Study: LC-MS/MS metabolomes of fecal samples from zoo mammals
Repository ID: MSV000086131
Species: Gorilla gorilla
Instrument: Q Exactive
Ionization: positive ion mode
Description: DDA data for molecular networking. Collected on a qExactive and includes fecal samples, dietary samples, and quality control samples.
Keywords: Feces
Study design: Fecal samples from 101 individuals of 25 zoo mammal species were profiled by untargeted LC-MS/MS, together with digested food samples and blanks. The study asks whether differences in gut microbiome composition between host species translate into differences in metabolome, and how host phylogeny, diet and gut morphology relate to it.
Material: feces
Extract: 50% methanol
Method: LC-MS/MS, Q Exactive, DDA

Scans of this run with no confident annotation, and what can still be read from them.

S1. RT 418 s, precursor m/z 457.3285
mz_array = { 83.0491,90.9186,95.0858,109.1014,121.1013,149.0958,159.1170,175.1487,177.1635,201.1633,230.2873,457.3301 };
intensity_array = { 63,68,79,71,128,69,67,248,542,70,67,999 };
ann = ["C5H7O+","","C7H11+","C8H13+","C9H13+","C10H13O+","C12H15+","C13H19+","C13H21+","C15H21+","","C29H45O4+ precursor"]
Call: Tentative composition C29H45O4+. This scan alone may not settle the call. Estimated probability 0.82.
Chance of each structure for C29H44O4 [M+H]+: 30-Norhederagenin, C=C1CCC2(C(=O)O)CCC3(C)C(=CCC4C5(C)CCC(O)C(C)(CO)C5CCC43C)C2C1: 6% | CC(C)=CCCC1=C2C(CC3(C)C2CC(O)C2C4(C)CCC(O)C(C)C4CCC23C)OC1=O: 4% | none of these: 90%

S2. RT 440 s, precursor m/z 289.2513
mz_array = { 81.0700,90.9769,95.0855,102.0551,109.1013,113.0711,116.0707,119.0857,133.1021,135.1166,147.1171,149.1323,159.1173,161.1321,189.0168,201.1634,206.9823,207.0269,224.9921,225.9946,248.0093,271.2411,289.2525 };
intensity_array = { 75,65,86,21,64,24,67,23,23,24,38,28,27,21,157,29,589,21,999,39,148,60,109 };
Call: Ion formula C20H33O+; adduct and structure open. This scan alone may not settle the call. Much of the strong signal is not assigned to this ion.

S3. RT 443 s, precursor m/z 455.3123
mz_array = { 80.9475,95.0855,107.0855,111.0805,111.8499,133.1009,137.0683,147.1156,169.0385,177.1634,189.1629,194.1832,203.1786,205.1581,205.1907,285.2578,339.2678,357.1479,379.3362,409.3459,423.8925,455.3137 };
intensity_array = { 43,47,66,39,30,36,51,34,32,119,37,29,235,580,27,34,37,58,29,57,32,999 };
ann = ["","C7H11+","C8H11+","C7H11O+","","C10H13+","","","","C13H21+","C14H21+","","C15H23+","C14H21O+","","C21H33+","C24H35O+","","","","","C29H43O4+ precursor"]
Call: Tentative composition C29H43O4+. This scan alone may not settle the call. Estimated probability 0.76.

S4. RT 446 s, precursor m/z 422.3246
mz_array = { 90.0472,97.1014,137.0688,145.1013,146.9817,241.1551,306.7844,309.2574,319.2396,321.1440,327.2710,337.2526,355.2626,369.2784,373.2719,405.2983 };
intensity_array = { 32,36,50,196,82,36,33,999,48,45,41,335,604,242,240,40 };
ann = ["","","","C11H13+","","","","C23H33+","","","","C24H33O+ (loss of CH11NO3)","C24H35O2+ (loss of CH9NO2)","C25H37O2+ (loss of 2 H2O + NH3)","","C25H41O4+ (loss of NH3)"]
Call: [M+NH4]+ of C25H40O4; probably methyl (3alpha)-3-hydroxy-12-oxocholan-24-oate, COC(=O)CCC(C)C1CCC2C3CCC4CC(O)CCC4(C)C3CC(=O)C12C or a near isomer. Class: Steroids and steroid derivatives. Estimated probability 0.77.
Chance of each structure for C25H40O4 [M+NH4]+: methyl (3alpha)-3-hydroxy-12-oxocholan-24-oate, COC(=O)CCC(C)C1CCC2C3CCC4CC(O)CCC4(C)C3CC(=O)C12C: 29% | COC1CCC2(C)C(CCC3C2CC(=O)C2(C)C(C(C)CCC(=O)O)CCC32)C1: 8% | COC(=O)CCC(C)C1CCC2C3CCC4CCCCC4(C)C3C(O)C(=O)C12C: 7% | none of these: 56%

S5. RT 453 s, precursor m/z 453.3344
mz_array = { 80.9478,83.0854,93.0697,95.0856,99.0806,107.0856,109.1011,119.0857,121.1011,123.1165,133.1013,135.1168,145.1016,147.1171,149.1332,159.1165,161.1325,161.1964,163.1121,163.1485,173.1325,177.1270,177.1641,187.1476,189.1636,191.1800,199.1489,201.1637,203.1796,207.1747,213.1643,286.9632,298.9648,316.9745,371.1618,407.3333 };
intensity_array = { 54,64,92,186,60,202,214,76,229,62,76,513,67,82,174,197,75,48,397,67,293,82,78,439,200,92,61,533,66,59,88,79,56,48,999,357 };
ann = ["","C6H11+","C7H9+","C7H11+","C6H11O+","C8H11+","C8H13+","C9H11+","C9H13+","C9H15+","C10H13+","C10H15+","C11H13+","C11H15+","C11H17+","C12H15+","C12H17+","","C11H15O+","C12H19+","C13H17+","C12H17O+","C13H21+","C14H19+","C14H21+","C14H23+","C15H19+","C15H21+","C15H23+","C14H23O+","C16H21+","","","","",""]
Call: Ion formula C30H45O3+; adduct and structure open. Estimated probability 0.99.

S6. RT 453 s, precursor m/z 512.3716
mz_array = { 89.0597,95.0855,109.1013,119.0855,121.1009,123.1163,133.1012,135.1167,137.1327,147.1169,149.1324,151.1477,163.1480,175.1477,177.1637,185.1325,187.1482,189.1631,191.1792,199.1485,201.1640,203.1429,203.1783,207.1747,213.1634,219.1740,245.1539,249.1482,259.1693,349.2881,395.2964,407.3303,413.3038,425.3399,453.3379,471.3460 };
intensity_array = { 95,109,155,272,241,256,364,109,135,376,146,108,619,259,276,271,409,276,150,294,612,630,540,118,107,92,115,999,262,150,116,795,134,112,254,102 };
ann = ["","C7H11+","C8H13+","C9H11+","C9H13+","C9H15+","C10H13+","C10H15+","C10H17+","C11H15+","C11H17+","C11H19+","C12H19+","C13H19+","C13H21+","C14H17+","C14H19+","C14H21+","C14H23+","C15H19+","C15H21+","C14H19O+","","C14H23O+","C16H21+","C15H23O+","C16H21O2+","C15H21O3+","C17H23O2+","C26H37+","","C29H43O+","C27H41O3+ (loss of C5H9NO)","C29H45O2+ (loss of C3H5NO2)","C30H45O3+ (loss of C2H5NO)","C30H47O4+ (loss of C2H3N)"]
Call: Tentative composition C32H50NO4+. Estimated probability 0.89.

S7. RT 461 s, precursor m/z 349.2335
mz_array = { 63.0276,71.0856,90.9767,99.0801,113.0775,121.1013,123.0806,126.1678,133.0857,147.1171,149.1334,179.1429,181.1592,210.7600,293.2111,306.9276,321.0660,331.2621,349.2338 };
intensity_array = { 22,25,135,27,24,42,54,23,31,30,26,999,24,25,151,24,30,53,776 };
ann = ["","","","","","C9H13+","C8H11O+","","","","","C12H19O+","","","C18H29O3+ (loss of CH5NaO)","","","","C19H34NaO4+ precursor"]
Call: Ion C19H34NaO4+, likely [M+Na]+ of C19H34O4; structure open. This scan alone may not settle the call. Estimated probability 0.71.

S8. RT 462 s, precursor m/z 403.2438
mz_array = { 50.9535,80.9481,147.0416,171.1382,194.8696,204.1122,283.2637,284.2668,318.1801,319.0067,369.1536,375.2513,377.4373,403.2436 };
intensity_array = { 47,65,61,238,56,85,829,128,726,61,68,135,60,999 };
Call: Precursor loses CO to 375.2513. Fragments with one fitting formula: 171.1382 C10H19O2+. Candidate ion formulas, none certain: C22H36NaO5+ (63% of fragment height).

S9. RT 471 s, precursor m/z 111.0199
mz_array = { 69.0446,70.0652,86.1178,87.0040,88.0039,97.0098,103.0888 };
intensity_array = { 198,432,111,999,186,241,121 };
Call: Not annotated.

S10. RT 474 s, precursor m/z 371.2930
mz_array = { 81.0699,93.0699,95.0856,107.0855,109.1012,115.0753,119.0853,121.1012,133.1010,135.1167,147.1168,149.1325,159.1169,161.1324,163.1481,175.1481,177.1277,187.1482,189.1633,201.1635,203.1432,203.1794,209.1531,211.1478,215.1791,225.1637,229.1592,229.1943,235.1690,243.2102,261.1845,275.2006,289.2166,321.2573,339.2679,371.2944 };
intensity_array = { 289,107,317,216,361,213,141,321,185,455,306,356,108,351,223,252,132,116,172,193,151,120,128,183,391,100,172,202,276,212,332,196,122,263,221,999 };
ann = ["C6H9+","C7H9+","C7H11+","C8H11+","C8H13+","C6H11O2+","C9H11+","C9H13+","C10H13+","C10H15+","C11H15+","C11H17+","C12H15+","C12H17+","C12H19+","C13H19+","C12H17O+","C14H19+","C14H21+","C15H21+","C14H19O+","C15H23+","C13H21O2+","C16H19+","C16H23+","C17H21+","C16H21O+","C17H25+","C15H23O2+","C18H27+","C17H25O2+","C18H27O2+ (loss of C7H12)","C19H29O2+ (loss of C6H10)","C24H33+ (loss of CH6O2)","C24H35O+ (loss of CH4O)","C25H39O2+ precursor"]
Call: [M+H-2H2O]+ of C25H42O4; probably Methyl Deoxycholate, COC(=O)CCC(C)C1CCC2C3CCC4CC(O)CCC4(C)C3CC(O)C12C or a near isomer. Class: Steroids and steroid derivatives. Estimated probability 0.84.
Chance of each structure: Methyl Deoxycholate, COC(=O)CCC(C)C1CCC2C3CCC4CC(O)CCC4(C)C3CC(O)C12C as [M+H-2H2O]+: 48% | COC(=O)CCC(C)C1CCC2C3C(O)CC4CC(O)CCC4(C)C3CCC12C as [M+H-2H2O]+: 6% | COC(=O)CCC(C)C1CCC2C3CCC4C=CCCC4(C)C3CC(O)C12C as [M+H-H2O]+: 5% | COC(=O)CCC(C)C1CCC2C3CCC4CC(O)CCC4(C)C3C(O)CC12C as [M+H-2H2O]+: 5% | CC(CCC(=O)O)C1(C)CCC2C3C(O)CC4CC(O)CCC4(C)C3CCC21C as [M+H-2H2O]+: 3% | none of these: 33%

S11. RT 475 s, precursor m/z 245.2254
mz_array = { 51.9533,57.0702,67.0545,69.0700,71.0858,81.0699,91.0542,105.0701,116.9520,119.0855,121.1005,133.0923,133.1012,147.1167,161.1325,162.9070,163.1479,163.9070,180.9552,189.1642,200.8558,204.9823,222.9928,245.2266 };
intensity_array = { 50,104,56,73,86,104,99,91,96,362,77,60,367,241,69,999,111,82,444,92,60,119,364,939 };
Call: Ion formula C18H29+; adduct and structure open. This ion alone may not settle the call.

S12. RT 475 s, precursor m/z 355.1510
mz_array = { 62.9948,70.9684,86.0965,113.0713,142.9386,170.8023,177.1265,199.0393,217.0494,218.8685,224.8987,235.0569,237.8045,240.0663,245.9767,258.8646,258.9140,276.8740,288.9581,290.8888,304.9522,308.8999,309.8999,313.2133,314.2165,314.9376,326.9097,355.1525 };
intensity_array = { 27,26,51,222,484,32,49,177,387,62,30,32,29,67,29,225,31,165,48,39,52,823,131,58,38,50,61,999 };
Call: Fragments with one fitting formula: 113.0713 C5H9N2O+, 86.0965 C5H12N+.

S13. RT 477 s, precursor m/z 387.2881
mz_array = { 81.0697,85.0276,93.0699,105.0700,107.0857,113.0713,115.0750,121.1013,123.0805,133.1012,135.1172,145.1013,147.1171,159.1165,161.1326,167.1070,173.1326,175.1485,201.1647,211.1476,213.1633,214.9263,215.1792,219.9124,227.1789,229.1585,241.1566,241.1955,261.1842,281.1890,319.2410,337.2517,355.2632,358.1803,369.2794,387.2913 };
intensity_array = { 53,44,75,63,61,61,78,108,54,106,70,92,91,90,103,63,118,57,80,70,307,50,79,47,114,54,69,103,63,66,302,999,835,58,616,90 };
ann = ["C6H9+","C4H5O2+","C7H9+","C8H9+","C8H11+","","C6H11O2+","C9H13+","C8H11O+","C10H13+","C10H15+","C11H13+","C11H15+","C12H15+","C12H17+","C10H15O2+","C13H17+","C13H19+","C15H21+","C16H19+","C16H21+","","C16H23+","","C17H23+","C16H21O+","","C18H25+","C17H25O2+","","C24H31+ (loss of CH8O3)","C24H33O+ (loss of CH6O2)","C24H35O2+ (loss of CH4O)","","C25H37O2+ (loss of H2O)","C25H39O3+ precursor"]
Call: [M+H-2H2O]+ of C25H42O5; a weak lead is Cholic Acid, Methyl Ester, COC(=O)CCC(C)C1CCC2C3C(O)CC4CC(O)CCC4(C)C3CC(O)C12C or something close to it. Class: Steroids and steroid derivatives. Estimated probability 0.51.

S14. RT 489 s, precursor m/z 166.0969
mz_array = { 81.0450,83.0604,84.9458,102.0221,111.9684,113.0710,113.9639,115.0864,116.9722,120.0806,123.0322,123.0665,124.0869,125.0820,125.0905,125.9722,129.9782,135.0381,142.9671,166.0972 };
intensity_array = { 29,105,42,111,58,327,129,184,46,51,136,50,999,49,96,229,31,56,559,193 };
ann = ["","C4H7N2+ (loss of C4H5NO)","","","","C5H9N2O+ (loss of C3H3N)","","","","","","","C6H10N3+ (loss of C2H2O)","","","","","","","C8H12N3O+ precursor"]
Call: Tentative composition C8H12N3O+. Estimated probability 0.77.

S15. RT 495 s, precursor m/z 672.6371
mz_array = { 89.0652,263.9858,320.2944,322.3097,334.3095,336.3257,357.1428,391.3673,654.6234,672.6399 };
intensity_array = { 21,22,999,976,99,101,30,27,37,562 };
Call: Candidate ion formulas, none certain: C43H82N3O2+ (81% of fragment height).
